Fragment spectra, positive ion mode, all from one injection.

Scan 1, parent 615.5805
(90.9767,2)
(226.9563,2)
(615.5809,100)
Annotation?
Likely inorganic or metal-containing ion. A better scan would help confirm this. (p = 0.78). tR 11.7 min.

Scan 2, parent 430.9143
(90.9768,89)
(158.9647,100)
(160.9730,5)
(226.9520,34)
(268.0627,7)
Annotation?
Probably not a sample metabolite as such: salt cluster ion, C6H6O12Na7+. (p = 0.84). tR 12.1 min.

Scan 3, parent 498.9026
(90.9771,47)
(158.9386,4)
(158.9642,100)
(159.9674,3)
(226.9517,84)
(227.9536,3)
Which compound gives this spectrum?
Probably not a sample metabolite as such: salt cluster ion, C7H3O10F6Na6+. (p = 0.96). tR 12.1 min.

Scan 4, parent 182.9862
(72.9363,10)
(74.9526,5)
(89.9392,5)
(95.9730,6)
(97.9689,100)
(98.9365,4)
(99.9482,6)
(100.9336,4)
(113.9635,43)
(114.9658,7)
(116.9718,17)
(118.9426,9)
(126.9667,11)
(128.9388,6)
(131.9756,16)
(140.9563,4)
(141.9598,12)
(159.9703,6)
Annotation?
Likely inorganic or metal-containing ion. (p = 0.80). tR 12.4 min.

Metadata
Species: Mus musculus
Acquired on: maXis
Sample metadata: treatment: control (no stimulation); extract: 50% methanol; latitude and longitude as deposited: 34.15 N, 118.14 W; material: fecal pellet; genotype: TH-Cre; method: C18 UHPLC maXis positive; time: post-injection day 1
Data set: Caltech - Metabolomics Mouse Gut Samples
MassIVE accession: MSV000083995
